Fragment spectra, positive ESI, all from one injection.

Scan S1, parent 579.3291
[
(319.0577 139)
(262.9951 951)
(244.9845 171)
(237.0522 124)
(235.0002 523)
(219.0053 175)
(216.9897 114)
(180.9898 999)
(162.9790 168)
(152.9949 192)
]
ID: Ion formula probably C28H52O10P+. Estimated probability 0.67. Elutes at 6.8 min.
Fragment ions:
- m/z 262.9951 C8H8O8P+
- m/z 244.9845 C8H6O7P+
- m/z 237.0522 C8H14O6P+
- m/z 235.0002 C7H8O7P+
- m/z 219.0053 C7H8O6P+
- m/z 216.9897 C7H6O6P+
- m/z 180.9898 C4H6O6P+
- m/z 162.9790 C4H4O5P+
- m/z 152.9949 C3H6O5P+

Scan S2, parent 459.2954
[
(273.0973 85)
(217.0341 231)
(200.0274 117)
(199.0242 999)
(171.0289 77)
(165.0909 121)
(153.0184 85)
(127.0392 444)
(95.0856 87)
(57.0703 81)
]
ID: C24H43O8+; most likely C24H42O8 as [M+H]+. No structure assigned. Class: Carboxylic acids and derivatives. Estimated probability 0.90. Elutes at 6.8 min.
Fragment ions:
- m/z 273.0973 C12H17O7+
- m/z 217.0341 C8H9O7+
- m/z 199.0242 C8H7O6+
- m/z 171.0289 C7H7O5+
- m/z 165.0909 C10H13O2+
- m/z 153.0184 C7H5O4+
- m/z 127.0392 C6H7O3+
- m/z 95.0856 C7H11+
- m/z 57.0703 C4H9+
Possible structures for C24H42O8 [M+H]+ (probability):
- tetrabutyl butane-1,2,3,4-tetracarboxylate, CCCCOC(=O)CC(C(=O)OCCCC)C(CC(=O)OCCCC)C(=O)OCCCC, p=0.05
- tetrakis(2-methylpropyl) butane-1,2,3,4-tetracarboxylate, CC(C)COC(=O)CC(C(=O)OCC(C)C)C(CC(=O)OCC(C)C)C(=O)OCC(C)C, p=0.05
- other, p=0.90

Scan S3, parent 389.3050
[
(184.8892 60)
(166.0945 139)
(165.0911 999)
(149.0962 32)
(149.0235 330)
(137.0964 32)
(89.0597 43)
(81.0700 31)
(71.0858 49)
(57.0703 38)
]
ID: C25H41O3+; most likely C25H40O3 as [M+H]+. No structure assigned. Estimated probability 0.88. Elutes at 6.8 min.
Fragment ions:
- m/z 165.0911 C10H13O2+
- m/z 149.0235 C8H5O3+
- m/z 71.0858 C5H11+
Possible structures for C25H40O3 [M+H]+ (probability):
- CC(=O)C(C)CCCC(C)CCCC1(C)CCc2c(C)c(O)c(C)c(C)c2O1, p=0.45
- CCCCCCCCCCC1(C)CCc2c(C)c(OC(C)=O)c(C)c(C)c2O1, p=0.04
- Cc1c(C)c2c(c(C)c1O)CCC(C)(CCCC(C)CCCC(C)CC=O)O2 (in silico), p=0.03
- other, p=0.48

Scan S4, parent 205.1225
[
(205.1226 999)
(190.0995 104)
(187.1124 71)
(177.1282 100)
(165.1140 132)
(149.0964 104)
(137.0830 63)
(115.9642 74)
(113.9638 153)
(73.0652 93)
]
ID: Ion formula probably C13H17O2+. Elutes at 6.9 min.

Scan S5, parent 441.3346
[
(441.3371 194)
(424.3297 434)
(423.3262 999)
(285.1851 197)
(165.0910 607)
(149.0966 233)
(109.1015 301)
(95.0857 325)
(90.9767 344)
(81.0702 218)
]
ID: Ion formula probably C29H45O3+. A better scan would help confirm this. Estimated probability 0.71. Elutes at 6.9 min.
Fragment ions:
- m/z 441.3371 precursor
- m/z 423.3262 C29H43O2+ (H2O lost)
- m/z 285.1851 C19H25O2+
- m/z 165.0910 C10H13O2+
- m/z 149.0966 C10H13O+
- m/z 109.1015 C8H13+
- m/z 95.0857 C7H11+
- m/z 81.0702 C6H9+
Possible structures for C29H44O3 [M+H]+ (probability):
- Vatiquinone, CC(C)=CCCC(C)=CCCC(C)=CCCC(C)(O)CCC1=C(C)C(=O)C(C)=C(C)C1=O, p=0.25
- other, p=0.75

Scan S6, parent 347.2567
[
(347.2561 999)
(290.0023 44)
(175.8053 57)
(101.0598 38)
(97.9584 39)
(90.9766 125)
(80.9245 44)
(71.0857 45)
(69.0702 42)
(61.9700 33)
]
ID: Ion formula probably C20H36NaO3+. This ion alone may not settle the call. Elutes at 6.9 min.

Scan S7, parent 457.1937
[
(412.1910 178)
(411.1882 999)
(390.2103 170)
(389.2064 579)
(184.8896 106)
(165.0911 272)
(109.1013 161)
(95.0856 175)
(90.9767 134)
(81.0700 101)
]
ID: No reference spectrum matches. No formula scored well. Mass differences fit CH2O2 to 411.1882. Fragments with one fitting formula: 109.1013 C8H13+, 95.0856 C7H11+, 81.0700 C6H9+. Elutes at 6.9 min.

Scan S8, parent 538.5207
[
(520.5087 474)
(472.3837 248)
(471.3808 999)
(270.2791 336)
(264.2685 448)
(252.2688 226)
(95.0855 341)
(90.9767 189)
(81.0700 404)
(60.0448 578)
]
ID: Ion formula probably C34H68NO3+. Estimated probability 0.65. Elutes at 7.0 min.
Fragment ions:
- m/z 520.5087 C34H66NO2+ (H2O lost)
- m/z 270.2791 C17H36NO+
- m/z 264.2685 C18H34N+
- m/z 252.2688 C17H34N+
- m/z 95.0855 C7H11+
- m/z 81.0700 C6H9+
- m/z 60.0448 C2H6NO+

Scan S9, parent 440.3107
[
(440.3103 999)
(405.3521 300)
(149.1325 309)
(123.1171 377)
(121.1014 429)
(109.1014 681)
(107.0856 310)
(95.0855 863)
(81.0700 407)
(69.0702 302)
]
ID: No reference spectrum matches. No formula scored well. Fragments with one fitting formula: 149.1325 C11H17+, 123.1171 C9H15+, 121.1014 C9H13+, 109.1014 C8H13+, 107.0856 C8H11+, 95.0855 C7H11+, 81.0700 C6H9+, 69.0702 C5H9+. Elutes at 7.0 min.

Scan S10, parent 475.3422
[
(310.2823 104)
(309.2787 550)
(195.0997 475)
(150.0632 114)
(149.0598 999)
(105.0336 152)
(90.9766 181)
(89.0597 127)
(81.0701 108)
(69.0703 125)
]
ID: Ion formula probably C29H47O5+. This ion alone may not settle the call. Estimated probability 0.73. Elutes at 7.1 min.
Fragment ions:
- m/z 309.2787 C20H37O2+
- m/z 149.0598 C9H9O2+
- m/z 105.0336 C7H5O+
- m/z 81.0701 C6H9+
- m/z 69.0703 C5H9+

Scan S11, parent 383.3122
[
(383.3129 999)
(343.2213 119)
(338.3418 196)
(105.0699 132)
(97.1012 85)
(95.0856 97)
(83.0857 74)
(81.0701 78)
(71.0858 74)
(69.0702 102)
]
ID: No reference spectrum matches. No formula scored well. Fragments with one fitting formula: 105.0699 C8H9+, 97.1012 C7H13+, 95.0856 C7H11+, 83.0857 C6H11+, 81.0701 C6H9+, 71.0858 C5H11+, 69.0702 C5H9+. Elutes at 7.1 min.

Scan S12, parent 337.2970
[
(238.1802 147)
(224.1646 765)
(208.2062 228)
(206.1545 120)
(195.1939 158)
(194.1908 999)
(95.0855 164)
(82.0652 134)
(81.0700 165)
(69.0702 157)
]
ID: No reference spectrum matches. No formula scored well. Fragments with one fitting formula: 95.0855 C7H11+, 82.0652 C5H8N+, 81.0700 C6H9+, 69.0702 C5H9+. Elutes at 7.1 min.

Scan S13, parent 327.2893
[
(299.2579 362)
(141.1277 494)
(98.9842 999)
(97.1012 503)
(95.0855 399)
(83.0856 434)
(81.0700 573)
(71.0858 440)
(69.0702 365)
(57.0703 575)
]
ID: C20H39O3+; most likely C20H38O3 as [M+H]+. No structure assigned. Estimated probability 0.77. Elutes at 7.1 min.
Fragment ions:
- m/z 299.2579 C18H35O3+ (C2H4 lost)
- m/z 141.1277 C9H17O+
- m/z 97.1012 C7H13+
- m/z 95.0855 C7H11+
- m/z 83.0856 C6H11+
- m/z 81.0700 C6H9+
- m/z 71.0858 C5H11+
- m/z 69.0702 C5H9+
- m/z 57.0703 C4H9+

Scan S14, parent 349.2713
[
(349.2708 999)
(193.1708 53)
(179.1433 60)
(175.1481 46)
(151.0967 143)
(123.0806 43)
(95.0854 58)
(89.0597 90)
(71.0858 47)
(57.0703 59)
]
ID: C20H38NaO3+; most likely C20H38O3 as [M+Na]+. No structure assigned. This ion alone may not settle the call. Estimated probability 0.89. Elutes at 7.1 min.
Fragment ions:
- m/z 349.2708 precursor
- m/z 179.1433 C12H19O+
- m/z 175.1481 C13H19+
- m/z 123.0806 C8H11O+
- m/z 95.0854 C7H11+
- m/z 71.0858 C5H11+
- m/z 57.0703 C4H9+

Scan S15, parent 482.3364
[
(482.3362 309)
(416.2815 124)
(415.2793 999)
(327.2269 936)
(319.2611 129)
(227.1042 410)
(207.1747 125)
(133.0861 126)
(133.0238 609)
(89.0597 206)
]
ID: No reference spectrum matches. No formula scored well. Fragments with one fitting formula: 133.0861 C6H13O3+, 89.0597 C4H9O2+. Commonly read as 89.0597 (polyethylene glycol unit), though other structures fit. Elutes at 7.1 min.

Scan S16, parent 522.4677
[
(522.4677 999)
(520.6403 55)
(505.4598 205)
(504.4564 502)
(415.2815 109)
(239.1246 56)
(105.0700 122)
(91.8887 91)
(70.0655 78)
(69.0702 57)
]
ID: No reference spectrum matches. No formula scored well. Fragments with one fitting formula: 105.0700 C8H9+, 70.0655 C4H8N+, 69.0702 C5H9+. Commonly read as 70.0655 (proline immonium), though other structures fit. Elutes at 7.1 min.

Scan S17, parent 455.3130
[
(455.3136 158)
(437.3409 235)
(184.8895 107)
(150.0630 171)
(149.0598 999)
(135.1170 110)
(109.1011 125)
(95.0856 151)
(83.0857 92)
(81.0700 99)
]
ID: C27H44NaO4+; most likely C27H44O4 as [M+Na]+. No structure assigned. This ion alone may not settle the call. Estimated probability 0.89. Elutes at 7.3 min.
Fragment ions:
- m/z 455.3136 precursor
- m/z 149.0598 C9H9O2+
- m/z 135.1170 C10H15+
- m/z 109.1011 C8H13+
- m/z 95.0856 C7H11+
- m/z 83.0857 C6H11+
- m/z 81.0700 C6H9+

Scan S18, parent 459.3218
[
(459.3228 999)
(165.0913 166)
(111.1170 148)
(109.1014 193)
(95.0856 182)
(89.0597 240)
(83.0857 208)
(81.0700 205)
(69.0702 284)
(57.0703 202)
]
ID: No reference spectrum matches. No formula scored well. Fragments with one fitting formula: 165.0913 C10H13O2+, 111.1170 C8H15+, 109.1014 C8H13+, 95.0856 C7H11+, 89.0597 C4H9O2+, 83.0857 C6H11+, 81.0700 C6H9+, 69.0702 C5H9+, 57.0703 C4H9+. Commonly read as 89.0597 (polyethylene glycol unit), though other structures fit. Elutes at 7.4 min.

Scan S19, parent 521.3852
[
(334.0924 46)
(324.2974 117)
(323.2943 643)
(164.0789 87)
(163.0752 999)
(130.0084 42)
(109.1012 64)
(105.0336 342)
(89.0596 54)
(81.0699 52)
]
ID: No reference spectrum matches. Ranked ion formulas (unconfirmed): C31H53O6+ (score 0.19, explains 58%); C32H49N4O2+ (score 0.11, explains 58%). Fragments with one fitting formula: 109.1012 C8H13+, 89.0596 C4H9O2+, 81.0699 C6H9+. Elutes at 7.4 min.

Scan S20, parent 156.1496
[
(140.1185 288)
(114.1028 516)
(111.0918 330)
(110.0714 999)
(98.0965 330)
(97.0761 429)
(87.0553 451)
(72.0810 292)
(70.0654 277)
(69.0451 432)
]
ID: C8H18N3+; most likely C8H17N3 as [M+H]+. No structure assigned. Estimated probability 0.84. Elutes at 7.5 min.
Fragment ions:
- m/z 140.1185 C7H14N3+ (CH4 lost)
- m/z 114.1028 C5H12N3+ (C3H6 lost)
- m/z 111.0918 C6H11N2+ (C2H7N lost)
- m/z 98.0965 C6H12N+ (C2H6N2 lost)
- m/z 97.0761 C5H9N2+ (C3H9N lost)
- m/z 72.0810 C4H10N+ (C4H8N2 lost)
- m/z 70.0654 C4H8N+ (C4H10N2 lost)
- m/z 69.0451 C3H5N2+ (C5H13N lost)

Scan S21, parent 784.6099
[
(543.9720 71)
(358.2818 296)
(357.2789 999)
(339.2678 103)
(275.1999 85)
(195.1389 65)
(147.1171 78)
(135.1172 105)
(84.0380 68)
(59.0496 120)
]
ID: Likely CC(CCC(=O)OC(=O)CCC(C)C1CCC2C3C(O)CC4CC(O)CCC4(C)C3CCC12C)C1CCC2C3C(O)CC4CC(O)CCC4(C)C3CCC12C or a close isomer (C48H78O7, [M+NH4]+). Class: Steroids and steroid derivatives. Estimated probability 0.83. Elutes at 7.5 min.
Fragment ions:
- m/z 357.2789 C24H37O2+
- m/z 339.2678 C24H35O+
- m/z 275.1999 C18H27O2+
- m/z 195.1389 C12H19O2+
- m/z 147.1171 C11H15+
- m/z 135.1172 C10H15+
- m/z 59.0496 C3H7O+
Possible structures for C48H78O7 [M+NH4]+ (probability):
- CC(CCC(=O)OC1CCC2(C)C(C1)CC(O)C1C2CCC2(C)C(C(C)CCC(=O)O)CCC12)C1CCC2C3C(O)CC4CC(O)CCC4(C)C3CCC12C, p=0.18
- CC(CCC(=O)OC(=O)CCC(C)C1CCC2C3C(O)CC4CC(O)CCC4(C)C3CCC12C)C1CCC2C3C(O)CC4CC(O)CCC4(C)C3CCC12C, p=0.16
- CC(CCC(=O)O)C1CCC2C3C(O)CC4CC(OC(=O)CCC(C)C5CCC6C7CCC8CC(O)CCC8(C)C7CC(O)C56C)CCC4(C)C3CCC12C, p=0.16
- CC(CCC(=O)OC1CCC2(C)C(CCC3C2CC(O)C2(C)C(C(C)CCC(=O)O)CCC32)C1)C1CCC2C3C(O)CC4CC(O)CCC4(C)C3CCC12C, p=0.05
- CC(CCC(=O)OC1CC2CC(O)CCC2(C)C2CCC3(C)C(C(C)CCC(=O)O)CCC3C12)C1CCC2C3C(O)CC4CC(O)CCC4(C)C3CCC12C, p=0.04
- other, p=0.41

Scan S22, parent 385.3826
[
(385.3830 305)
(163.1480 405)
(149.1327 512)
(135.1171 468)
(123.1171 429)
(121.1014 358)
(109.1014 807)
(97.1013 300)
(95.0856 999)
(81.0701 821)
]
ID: Ion formula probably C28H49+. Estimated probability 0.76. Elutes at 7.5 min.
Fragment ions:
- m/z 385.3830 precursor
- m/z 163.1480 C12H19+
- m/z 149.1327 C11H17+
- m/z 135.1171 C10H15+
- m/z 123.1171 C9H15+
- m/z 121.1014 C9H13+
- m/z 109.1014 C8H13+
- m/z 97.1013 C7H13+
- m/z 95.0856 C7H11+
- m/z 81.0701 C6H9+
Possible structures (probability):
- Campestanol, CC(C)C(C)CCC(C)C1CCC2C3CCC4CC(O)CCC4(C)C3CCC12C as [M+H-H2O]+, p=0.27
- CC(CCCC(C)(C)C)C1CCC2C3CCC4CC(O)CCC4(C)C3CCC12C as [M+H-H2O]+, p=0.07
- CC(C)CCCC(C)C1CCC2C3CCC4(C)C=CCCC4(C)C3CCC12C as [M+H]+, p=0.03
- other, p=0.63

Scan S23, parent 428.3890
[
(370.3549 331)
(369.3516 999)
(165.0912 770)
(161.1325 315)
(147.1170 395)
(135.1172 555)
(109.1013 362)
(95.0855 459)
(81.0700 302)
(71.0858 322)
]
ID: Ion formula probably C29H50NO+. Estimated probability 0.60. Elutes at 7.7 min.
Fragment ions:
- m/z 369.3516 C27H45+ (C2H5NO lost)
- m/z 161.1325 C12H17+
- m/z 147.1170 C11H15+
- m/z 135.1172 C10H15+
- m/z 109.1013 C8H13+
- m/z 95.0855 C7H11+
- m/z 81.0700 C6H9+
- m/z 71.0858 C5H11+

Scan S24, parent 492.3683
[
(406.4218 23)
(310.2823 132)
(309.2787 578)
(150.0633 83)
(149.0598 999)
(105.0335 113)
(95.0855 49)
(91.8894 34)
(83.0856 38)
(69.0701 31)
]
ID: Likely 2-[2-[(Z)-octadec-9-enoyl]oxyethoxy]ethyl benzoate, CCCCCCCCC=CCCCCCCCC(=O)OCCOCCOC(=O)c1ccccc1 or a close isomer (C29H46O5, [M+NH4]+). Class: Benzene and substituted derivatives. Estimated probability 0.73. Elutes at 7.8 min.
Fragment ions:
- m/z 309.2787 C20H37O2+
- m/z 149.0598 C9H9O2+
- m/z 105.0335 C7H5O+
- m/z 95.0855 C7H11+
Possible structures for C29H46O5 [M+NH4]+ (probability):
- 2-[2-[(Z)-octadec-9-enoyl]oxyethoxy]ethyl benzoate, CCCCCCCCC=CCCCCCCCC(=O)OCCOCCOC(=O)c1ccccc1, p=0.73
- other, p=0.27

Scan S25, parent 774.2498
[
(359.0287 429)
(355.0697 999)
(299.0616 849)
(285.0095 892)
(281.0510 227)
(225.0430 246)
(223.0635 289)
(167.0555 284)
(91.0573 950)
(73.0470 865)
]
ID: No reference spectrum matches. No formula scored well. Elutes at 7.9 min.

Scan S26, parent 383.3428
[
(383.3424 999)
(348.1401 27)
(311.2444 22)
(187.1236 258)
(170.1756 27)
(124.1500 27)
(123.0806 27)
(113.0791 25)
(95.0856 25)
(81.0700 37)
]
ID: The ion is C26H43N2+. A better scan would help confirm this. Estimated probability 0.93. Elutes at 8.0 min.
Fragment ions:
- m/z 383.3424 precursor
- m/z 187.1236 C12H15N2+
- m/z 95.0856 C7H11+
- m/z 81.0700 C6H9+

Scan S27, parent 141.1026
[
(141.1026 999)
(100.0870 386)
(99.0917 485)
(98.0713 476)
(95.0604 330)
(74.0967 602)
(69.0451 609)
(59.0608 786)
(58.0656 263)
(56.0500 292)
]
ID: C7H13N2O+; most likely C7H12N2O as [M+H]+. No structure assigned. Estimated probability 0.77. Elutes at 8.3 min.
Fragment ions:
- m/z 141.1026 precursor
- m/z 99.0917 C5H11N2+ (C2H2O lost)
- m/z 95.0604 C5H7N2+ (C2H6O lost)
- m/z 74.0967 C4H12N+ (C3HNO lost)
- m/z 69.0451 C3H5N2+ (C4H8O lost)
- m/z 59.0608 C2H7N2+ (C5H6O lost)
- m/z 58.0656 C3H8N+ (C4H5NO lost)
- m/z 56.0500 C3H6N+ (C4H7NO lost)

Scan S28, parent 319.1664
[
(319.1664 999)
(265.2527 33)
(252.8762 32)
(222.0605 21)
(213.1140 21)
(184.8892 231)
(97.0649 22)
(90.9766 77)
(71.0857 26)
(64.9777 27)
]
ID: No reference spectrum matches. No formula scored well. Fragments with one fitting formula: 97.0649 C6H9O+, 71.0857 C5H11+. Elutes at 8.3 min.

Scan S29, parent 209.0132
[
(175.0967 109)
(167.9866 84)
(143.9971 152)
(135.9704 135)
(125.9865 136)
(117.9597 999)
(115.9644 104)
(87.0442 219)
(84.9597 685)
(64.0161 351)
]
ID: Reads as inorganic or metal-containing ion. A better scan would help confirm this. Estimated probability 0.78. Elutes at 8.3 min.

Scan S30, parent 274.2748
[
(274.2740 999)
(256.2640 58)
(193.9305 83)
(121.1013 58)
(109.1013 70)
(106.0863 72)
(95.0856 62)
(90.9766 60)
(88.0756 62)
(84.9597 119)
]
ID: Ion formula probably C16H36NO2+. A better scan would help confirm this. Estimated probability 0.89. Elutes at 8.4 min.
Fragment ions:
- m/z 274.2740 precursor
- m/z 256.2640 C16H34NO+ (H2O lost)
- m/z 121.1013 C9H13+
- m/z 109.1013 C8H13+
- m/z 106.0863 C4H12NO2+
- m/z 95.0856 C7H11+
- m/z 88.0756 C4H10NO+

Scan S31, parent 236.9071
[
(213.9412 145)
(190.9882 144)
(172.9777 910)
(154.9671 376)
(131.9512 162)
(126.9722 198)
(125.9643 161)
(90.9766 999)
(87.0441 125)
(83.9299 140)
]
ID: Reads as inorganic or metal-containing ion. Estimated probability 0.80. Elutes at 8.4 min.

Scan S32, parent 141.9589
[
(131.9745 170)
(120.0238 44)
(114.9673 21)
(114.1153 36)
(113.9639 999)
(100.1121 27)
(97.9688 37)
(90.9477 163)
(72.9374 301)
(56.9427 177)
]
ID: Reads as inorganic or metal-containing ion. Estimated probability 0.80. Elutes at 9.8 min.

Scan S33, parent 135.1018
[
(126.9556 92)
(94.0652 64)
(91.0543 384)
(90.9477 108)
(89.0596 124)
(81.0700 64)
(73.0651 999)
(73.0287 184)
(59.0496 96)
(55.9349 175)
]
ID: [M+H]+ of C6H14O3; a weak lead is 2-(2-Ethoxyethoxy)ethanol, CCOCCOCCO or something close to it. Estimated probability 0.51. Elutes at 9.8 min.
Fragment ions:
- m/z 89.0596 C4H9O2+ (C2H6O lost)
- m/z 81.0700 C6H9+ (3 H2O lost)
- m/z 73.0651 C4H9O+ (C2H6O2 lost)
- m/z 73.0287 C3H5O2+ (C3H10O lost)
- m/z 59.0496 C3H7O+ (C3H8O2 lost)
Possible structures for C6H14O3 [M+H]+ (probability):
- 2-(2-Ethoxyethoxy)ethanol, CCOCCOCCO, p=0.47
- other, p=0.53

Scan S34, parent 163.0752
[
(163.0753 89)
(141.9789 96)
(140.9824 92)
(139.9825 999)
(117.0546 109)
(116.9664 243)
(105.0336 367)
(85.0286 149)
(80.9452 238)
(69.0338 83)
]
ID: Ion formula probably C10H11O2+. Possibly formed in the source. Much of the strong signal is not assigned to this ion. Elutes at 9.9 min.

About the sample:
Sample origin: Homo sapiens
MS platform: Q Exactive
Study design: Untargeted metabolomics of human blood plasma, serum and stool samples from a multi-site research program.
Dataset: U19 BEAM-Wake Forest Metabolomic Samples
